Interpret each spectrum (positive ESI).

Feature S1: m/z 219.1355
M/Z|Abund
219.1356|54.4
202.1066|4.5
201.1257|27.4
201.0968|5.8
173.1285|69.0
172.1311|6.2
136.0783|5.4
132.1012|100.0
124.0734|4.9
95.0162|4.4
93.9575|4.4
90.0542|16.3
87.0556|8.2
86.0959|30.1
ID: Mass differences fit CH2O2 to 173.1285. Fragments with one fitting formula: 87.0556 C3H7N2O+, 86.0959 C5H12N+. Possible markers: 86.0959 (leucine or isoleucine immonium). No confident formula. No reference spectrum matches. RT = 32 s

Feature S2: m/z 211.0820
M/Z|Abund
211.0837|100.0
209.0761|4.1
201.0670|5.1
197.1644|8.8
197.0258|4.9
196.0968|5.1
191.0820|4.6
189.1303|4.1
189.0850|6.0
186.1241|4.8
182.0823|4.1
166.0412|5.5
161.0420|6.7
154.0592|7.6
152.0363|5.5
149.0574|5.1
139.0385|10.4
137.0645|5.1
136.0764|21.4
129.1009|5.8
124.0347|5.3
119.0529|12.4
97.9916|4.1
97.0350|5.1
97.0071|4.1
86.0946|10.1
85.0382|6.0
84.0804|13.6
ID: Fragments with one fitting formula: 85.0382 C3H5N2O+, 84.0804 C5H10N+. Possible markers: 84.0804 (lysine or pipecolate immonium). No confident formula. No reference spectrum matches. RT = 70 s

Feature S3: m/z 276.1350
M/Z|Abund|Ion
276.1349|42.1|precursor
266.1451|10.0|
266.1275|10.4|
260.0877|9.6|
259.1161|11.7|
245.0512|12.5|
234.7659|8.8|
217.1073|10.8|C13H15NO2+•
215.0772|8.8|
210.9586|8.8|
206.0985|27.9|
205.0975|77.1|C11H13N2O2+
195.9057|9.6|
189.0685|27.5|
188.0697|100.0|C11H10NO2+
186.1089|8.3|
176.0900|9.2|
166.0845|11.7|C9H12NO2+
159.0939|17.5|
151.1163|12.1|
146.0590|20.0|C9H8NO+
135.0487|12.5|
132.0824|10.4|
130.0620|12.1|
118.0622|31.7|
116.0752|10.0|
115.0389|10.8|C5H7O3+
103.0491|8.8|C3H7N2O2+
ID: Ion C14H18N3O3+, likely [M+H]+ of C14H17N3O3; structure open. (p = 0.74). RT = 96 s.
Structure candidates for C14H17N3O3 [M+H]+, most likely first: Alanyl-tryptophan, CC(N)C(=O)NC(Cc1c[nH]c2ccccc12)C(=O)O (39%); CC(N)C(=O)NC(Cc1cc2ccccc2[nH]1)C(=O)O (5%); CNCC(=O)NC(Cc1c[nH]c2ccccc12)C(=O)O (3%); other (53%)

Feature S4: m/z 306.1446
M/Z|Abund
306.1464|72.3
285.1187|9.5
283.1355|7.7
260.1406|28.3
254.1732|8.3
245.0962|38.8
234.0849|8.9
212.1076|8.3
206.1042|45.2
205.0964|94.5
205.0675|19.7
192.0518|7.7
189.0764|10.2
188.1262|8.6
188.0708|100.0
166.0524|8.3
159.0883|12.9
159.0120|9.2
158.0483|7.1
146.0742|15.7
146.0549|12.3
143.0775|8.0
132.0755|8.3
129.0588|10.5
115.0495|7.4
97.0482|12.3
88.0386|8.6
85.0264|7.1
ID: Formula candidates: C15H20N3O4+ (59% of fragment height). Top candidate: [M+H]+ of C15H19N3O4. If C15H20N3O4+: fragment formulas: 234.0849 C11H12N3O3+, 205.0964 C11H13N2O2+, 188.0708 C11H10NO2+, 146.0549 C4H8N3O3+, 132.0755 C4H10N3O2+, 115.0495 C4H7N2O2+, 88.0386 C3H6NO2+. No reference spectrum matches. RT = 101 s

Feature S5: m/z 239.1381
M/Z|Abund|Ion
239.1355|33.8|precursor
230.0902|9.4|
227.2838|4.2|
222.1544|7.9|
221.1277|100.0|C12H17N2O2+
220.1570|5.7|
211.1073|5.4|C10H15N2O3+
197.1458|10.0|
197.0934|9.7|
194.0443|6.9|
176.1321|7.9|
175.1204|24.2|
167.1166|7.3|C9H15N2O+
166.0865|9.7|C9H12NO2+
147.0670|4.8|
146.9951|6.6|
146.0943|6.0|
140.0955|5.4|
138.0910|4.5|C8H12NO+
130.0859|4.8|C6H12NO2+
129.0999|5.4|
116.0695|6.0|C5H10NO2+
115.0812|4.8|
91.0523|6.0|
ID: Ion C12H19N2O3+, likely [M+H]+ of C12H18N2O3; structure open. This scan alone may not settle the call. (p = 0.90). RT = 134 s

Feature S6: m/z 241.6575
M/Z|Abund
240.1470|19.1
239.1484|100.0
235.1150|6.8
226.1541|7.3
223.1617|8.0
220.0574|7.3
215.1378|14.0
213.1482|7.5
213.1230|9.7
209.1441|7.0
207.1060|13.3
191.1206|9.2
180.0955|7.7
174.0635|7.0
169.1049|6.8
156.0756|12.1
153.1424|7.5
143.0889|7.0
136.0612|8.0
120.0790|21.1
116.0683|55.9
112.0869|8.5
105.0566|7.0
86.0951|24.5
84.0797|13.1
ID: No confident formula. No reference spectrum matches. RT = 137 s

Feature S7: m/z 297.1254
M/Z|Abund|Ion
297.1260|28.8|precursor
295.1667|5.7|
294.1896|5.5|
282.1562|6.7|
279.1212|5.8|
274.1473|7.0|
267.1762|6.0|
254.1368|12.2|
251.1174|5.8|
249.1212|18.2|C13H17N2O3+
249.0960|6.9|
232.0936|6.9|
230.0909|6.9|
223.0685|5.4|
188.0588|5.8|
166.0873|74.9|
154.0859|8.8|C8H12NO2+
136.0819|6.4|
129.1002|13.0|
120.0796|27.5|C8H10N+
117.0723|5.2|C6H13S+
116.0714|6.4|
110.0682|5.1|
104.0521|100.0|C4H10NS+
96.0783|7.0|
86.0968|15.1|C5H12N+
84.0782|9.3|
84.0437|11.6|C4H6NO+
ID: Ion C14H21N2O3S+, likely [M+H]+ of C14H20N2O3S; structure open. This scan alone may not settle the call. (p = 0.77). RT = 142 s

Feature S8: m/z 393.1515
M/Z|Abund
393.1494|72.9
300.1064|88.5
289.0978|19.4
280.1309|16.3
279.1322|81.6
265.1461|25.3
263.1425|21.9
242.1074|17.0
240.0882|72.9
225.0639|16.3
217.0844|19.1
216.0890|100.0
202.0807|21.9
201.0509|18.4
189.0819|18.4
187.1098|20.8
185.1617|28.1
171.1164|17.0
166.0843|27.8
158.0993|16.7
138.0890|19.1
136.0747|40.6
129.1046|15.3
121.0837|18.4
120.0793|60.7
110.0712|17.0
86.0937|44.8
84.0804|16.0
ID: Fragments with one fitting formula: 171.1164 C13H15+, 84.0804 C5H10N+. Possible markers: 84.0804 (lysine or pipecolate immonium). No confident formula. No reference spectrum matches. RT = 143 s

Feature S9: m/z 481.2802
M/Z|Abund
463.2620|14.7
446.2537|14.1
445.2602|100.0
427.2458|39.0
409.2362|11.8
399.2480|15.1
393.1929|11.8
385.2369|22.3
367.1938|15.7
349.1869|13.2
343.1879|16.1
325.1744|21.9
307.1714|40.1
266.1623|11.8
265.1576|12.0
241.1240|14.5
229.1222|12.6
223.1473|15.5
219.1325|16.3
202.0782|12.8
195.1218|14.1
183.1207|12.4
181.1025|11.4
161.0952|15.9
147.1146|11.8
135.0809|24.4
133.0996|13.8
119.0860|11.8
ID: Ion formula probably C26H41O8+. This scan alone may not settle the call. RT = 172 s

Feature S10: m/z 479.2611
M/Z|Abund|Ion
479.2630|43.8|precursor
461.2524|100.0|C26H37O7+
443.2394|22.0|C26H35O6+
433.2633|19.1|
426.2386|22.7|C26H34O5+•
425.2285|60.9|C26H33O5+
407.2074|30.2|
401.2350|21.6|
383.2199|22.7|C24H31O4+
249.1571|20.7|
248.1681|17.1|
247.1686|69.1|C16H23O2+
239.1445|18.4|
236.1553|16.7|C18H20+•
229.1576|20.0|C16H21O+
227.1400|18.7|
211.1445|16.2|
197.1280|20.4|
195.1161|32.9|C15H15+
187.1103|18.0|C13H15O+
171.1166|25.3|C13H15+
169.1006|16.4|C13H13+
167.0848|17.3|C13H11+
159.1163|18.0|C12H15+
147.1141|27.8|
143.0854|18.7|C11H11+
107.0793|16.7|
99.0428|42.0|C5H7O2+
ID: Ion C26H39O8+, likely [M+H]+ of C26H38O8; structure open. This scan alone may not settle the call. (p = 0.83). RT = 176 s

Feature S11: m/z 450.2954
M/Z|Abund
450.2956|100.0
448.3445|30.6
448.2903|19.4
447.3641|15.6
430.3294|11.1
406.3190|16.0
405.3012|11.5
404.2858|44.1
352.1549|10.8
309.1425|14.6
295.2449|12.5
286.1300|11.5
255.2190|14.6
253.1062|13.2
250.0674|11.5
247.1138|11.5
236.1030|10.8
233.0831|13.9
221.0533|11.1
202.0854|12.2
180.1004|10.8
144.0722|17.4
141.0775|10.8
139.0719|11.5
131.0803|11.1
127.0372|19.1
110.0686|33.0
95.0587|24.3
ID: Ion formula probably C24H40N3O5+. This scan alone may not settle the call. RT = 183 s

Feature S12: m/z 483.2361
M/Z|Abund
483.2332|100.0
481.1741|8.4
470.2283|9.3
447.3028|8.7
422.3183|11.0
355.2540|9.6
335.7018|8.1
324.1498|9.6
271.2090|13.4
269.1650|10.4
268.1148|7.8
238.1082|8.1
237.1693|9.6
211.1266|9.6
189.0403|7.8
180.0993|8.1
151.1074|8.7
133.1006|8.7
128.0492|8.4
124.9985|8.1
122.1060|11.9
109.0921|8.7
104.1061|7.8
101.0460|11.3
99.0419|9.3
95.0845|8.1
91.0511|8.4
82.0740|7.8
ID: Ion formula C26H36NaO7+; adduct and structure open. Another ion of the same compound would help confirm this. RT = 196 s

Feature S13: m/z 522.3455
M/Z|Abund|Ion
520.2556|14.0|
504.3327|24.5|C29H46NO6+
487.3270|17.0|C29H45NO5+•
486.3187|100.0|C29H44NO5+
438.2187|12.5|
403.2497|11.7|C27H33NO2+•
340.2668|18.5|
339.2658|32.4|C24H35O+
335.2327|12.8|
322.2650|14.3|C24H34+•
321.2603|13.2|C17H37O5+
279.2008|12.8|
230.1010|13.6|C10H16NO5+
229.1591|14.3|C16H21O+
215.1923|14.0|
212.1644|20.8|C12H22NO2+
211.1472|17.7|C16H19+
177.0920|11.3|
159.1155|18.1|C12H15+
155.0890|18.5|
148.0594|19.6|C5H10NO4+
147.1131|20.8|
143.0980|14.3|
133.1019|17.0|
130.0497|18.5|C5H8NO3+
107.0858|21.5|C8H11+
105.0704|12.1|C8H9+
93.0694|13.2|C7H9+
ID: Ion formula probably C29H48NO7+. This scan alone may not settle the call. (p = 0.90). RT = 213 s

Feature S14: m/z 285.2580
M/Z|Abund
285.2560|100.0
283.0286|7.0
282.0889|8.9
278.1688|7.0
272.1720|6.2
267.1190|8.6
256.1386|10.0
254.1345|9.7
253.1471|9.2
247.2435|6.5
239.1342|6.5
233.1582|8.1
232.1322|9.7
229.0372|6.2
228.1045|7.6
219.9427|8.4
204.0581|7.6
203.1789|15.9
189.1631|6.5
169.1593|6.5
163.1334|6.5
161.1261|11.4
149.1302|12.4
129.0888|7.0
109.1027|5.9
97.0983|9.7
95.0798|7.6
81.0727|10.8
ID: Ion formula probably C21H33+. This scan alone may not settle the call. RT = 265 s

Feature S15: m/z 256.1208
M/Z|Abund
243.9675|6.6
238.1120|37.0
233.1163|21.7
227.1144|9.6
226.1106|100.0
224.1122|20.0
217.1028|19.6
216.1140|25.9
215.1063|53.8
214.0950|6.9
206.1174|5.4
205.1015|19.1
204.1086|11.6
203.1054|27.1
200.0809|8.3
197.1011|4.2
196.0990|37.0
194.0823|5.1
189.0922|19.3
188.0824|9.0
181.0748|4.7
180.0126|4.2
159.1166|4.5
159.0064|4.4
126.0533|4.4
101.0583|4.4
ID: Mass differences fit CH2O to 226.1106, C2H4O2 to 196.0990. No confident formula. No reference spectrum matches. RT = 298 s

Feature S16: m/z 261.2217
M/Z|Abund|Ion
261.2219|100.0|precursor
259.2061|2.9|
258.0843|2.7|
244.2135|12.7|
243.2098|56.1|C18H27+
224.1716|3.0|
223.1717|3.7|
219.2135|4.1|
219.0985|2.9|
203.1773|3.3|C15H23+
201.1654|6.7|
197.1226|4.3|
179.1573|5.1|
177.1871|3.8|
176.1172|3.8|
175.1475|2.7|C13H19+
174.9641|3.7|
173.1373|7.5|
164.1512|3.2|
163.1237|4.0|
149.1321|4.3|C11H17+
148.1364|5.4|
147.1154|4.3|C11H15+
137.1296|3.2|
131.0798|3.0|
121.1122|3.5|
107.0847|8.4|C8H11+
95.0779|4.6|
ID: Ion C18H29O+, likely [M+H]+ of C18H28O; structure open. (p = 0.76). RT = 370 s

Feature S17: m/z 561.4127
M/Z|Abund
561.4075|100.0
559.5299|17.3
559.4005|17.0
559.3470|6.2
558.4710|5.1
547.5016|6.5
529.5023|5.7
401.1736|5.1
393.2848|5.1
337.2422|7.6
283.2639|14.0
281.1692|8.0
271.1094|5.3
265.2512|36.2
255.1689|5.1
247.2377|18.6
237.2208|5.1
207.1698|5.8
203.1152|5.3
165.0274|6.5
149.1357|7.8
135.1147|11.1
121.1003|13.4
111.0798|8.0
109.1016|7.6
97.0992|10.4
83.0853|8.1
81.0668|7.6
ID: Fragments with one fitting formula: 121.1003 C9H13+, 109.1016 C8H13+, 83.0853 C6H11+. No confident formula. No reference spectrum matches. RT = 423 s

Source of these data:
Sample origin: Homo sapiens
MS platform: maXis
Sample: material: feces; method: reverse phase C18, ESI positive, maXis II; extract: methanol-water (1:1); clinical group: healthy
Study: twin study
Accession: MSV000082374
